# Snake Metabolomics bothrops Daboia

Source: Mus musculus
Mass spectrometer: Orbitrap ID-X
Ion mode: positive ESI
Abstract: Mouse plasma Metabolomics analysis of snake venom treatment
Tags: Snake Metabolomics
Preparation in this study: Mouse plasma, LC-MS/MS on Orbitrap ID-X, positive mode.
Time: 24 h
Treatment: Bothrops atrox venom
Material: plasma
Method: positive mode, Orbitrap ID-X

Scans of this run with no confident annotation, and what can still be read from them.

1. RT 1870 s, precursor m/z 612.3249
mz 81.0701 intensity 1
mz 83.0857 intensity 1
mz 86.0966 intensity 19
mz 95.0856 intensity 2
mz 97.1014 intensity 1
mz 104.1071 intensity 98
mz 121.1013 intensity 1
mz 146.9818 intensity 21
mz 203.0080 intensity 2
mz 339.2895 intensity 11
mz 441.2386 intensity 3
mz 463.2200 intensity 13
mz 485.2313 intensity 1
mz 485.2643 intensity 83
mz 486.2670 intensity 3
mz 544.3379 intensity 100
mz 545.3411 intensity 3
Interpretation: Unknown.

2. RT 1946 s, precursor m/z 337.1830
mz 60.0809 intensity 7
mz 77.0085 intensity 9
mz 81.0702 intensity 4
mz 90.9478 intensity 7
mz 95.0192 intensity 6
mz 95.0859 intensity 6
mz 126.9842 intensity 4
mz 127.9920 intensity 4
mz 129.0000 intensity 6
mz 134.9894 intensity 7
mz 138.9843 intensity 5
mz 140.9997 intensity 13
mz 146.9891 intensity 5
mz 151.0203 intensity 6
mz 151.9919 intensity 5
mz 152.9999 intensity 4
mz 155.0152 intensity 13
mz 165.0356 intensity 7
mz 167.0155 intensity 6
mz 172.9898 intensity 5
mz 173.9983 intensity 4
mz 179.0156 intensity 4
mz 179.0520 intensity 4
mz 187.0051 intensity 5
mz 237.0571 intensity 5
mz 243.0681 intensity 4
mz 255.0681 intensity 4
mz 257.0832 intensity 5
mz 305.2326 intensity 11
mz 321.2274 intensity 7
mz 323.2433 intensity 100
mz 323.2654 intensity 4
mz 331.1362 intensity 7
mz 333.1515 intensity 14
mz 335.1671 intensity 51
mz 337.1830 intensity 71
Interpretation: Probably not a sample metabolite as such: iron adduct ion, FeC18H33O2+.

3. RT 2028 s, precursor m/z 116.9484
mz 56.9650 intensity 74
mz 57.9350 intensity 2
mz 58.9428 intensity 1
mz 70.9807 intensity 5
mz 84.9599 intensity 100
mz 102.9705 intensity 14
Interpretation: Reads as inorganic or metal-containing ion.

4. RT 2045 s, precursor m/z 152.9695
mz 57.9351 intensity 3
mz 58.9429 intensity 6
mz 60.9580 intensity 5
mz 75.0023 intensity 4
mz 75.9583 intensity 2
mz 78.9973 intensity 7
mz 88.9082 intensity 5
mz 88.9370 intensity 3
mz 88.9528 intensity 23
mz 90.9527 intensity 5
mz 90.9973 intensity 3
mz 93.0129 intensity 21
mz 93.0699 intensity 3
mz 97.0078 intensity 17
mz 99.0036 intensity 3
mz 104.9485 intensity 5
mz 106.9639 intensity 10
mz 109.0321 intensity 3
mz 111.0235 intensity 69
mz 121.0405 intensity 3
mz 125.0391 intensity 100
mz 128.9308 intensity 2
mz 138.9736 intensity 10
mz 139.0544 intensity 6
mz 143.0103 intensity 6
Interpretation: Precursor loses CH2O2 to 106.9639, CH2O2 + H2O to 88.9528.

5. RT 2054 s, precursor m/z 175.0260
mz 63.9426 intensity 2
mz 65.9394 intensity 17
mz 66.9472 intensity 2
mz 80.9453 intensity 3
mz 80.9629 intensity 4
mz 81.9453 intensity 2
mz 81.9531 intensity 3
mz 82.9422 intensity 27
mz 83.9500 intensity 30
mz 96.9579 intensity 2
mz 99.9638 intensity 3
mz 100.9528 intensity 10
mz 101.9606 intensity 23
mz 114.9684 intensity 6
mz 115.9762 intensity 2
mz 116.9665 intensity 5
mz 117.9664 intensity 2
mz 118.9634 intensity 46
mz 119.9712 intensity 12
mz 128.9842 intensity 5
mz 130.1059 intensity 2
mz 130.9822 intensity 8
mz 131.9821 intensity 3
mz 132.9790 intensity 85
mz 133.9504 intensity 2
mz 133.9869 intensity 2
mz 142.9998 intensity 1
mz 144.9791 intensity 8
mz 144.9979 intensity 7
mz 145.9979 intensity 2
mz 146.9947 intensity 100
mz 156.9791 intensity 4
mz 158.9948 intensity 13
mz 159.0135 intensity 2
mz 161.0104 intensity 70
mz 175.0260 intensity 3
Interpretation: Reads as inorganic or metal-containing ion.

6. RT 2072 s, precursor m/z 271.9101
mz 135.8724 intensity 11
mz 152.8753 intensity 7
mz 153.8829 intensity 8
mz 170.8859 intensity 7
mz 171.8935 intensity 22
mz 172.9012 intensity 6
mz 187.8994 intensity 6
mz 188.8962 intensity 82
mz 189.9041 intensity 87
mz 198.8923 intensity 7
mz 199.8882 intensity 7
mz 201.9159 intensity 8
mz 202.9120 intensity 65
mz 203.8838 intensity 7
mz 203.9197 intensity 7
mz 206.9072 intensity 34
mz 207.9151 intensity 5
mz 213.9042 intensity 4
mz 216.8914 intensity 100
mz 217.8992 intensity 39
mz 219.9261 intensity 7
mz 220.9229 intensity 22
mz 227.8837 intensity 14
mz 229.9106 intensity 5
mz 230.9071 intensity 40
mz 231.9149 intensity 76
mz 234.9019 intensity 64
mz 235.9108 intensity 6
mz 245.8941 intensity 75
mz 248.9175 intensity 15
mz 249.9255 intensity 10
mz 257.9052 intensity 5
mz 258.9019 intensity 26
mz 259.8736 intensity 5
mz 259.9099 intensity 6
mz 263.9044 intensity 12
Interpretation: Reads as inorganic or metal-containing ion.
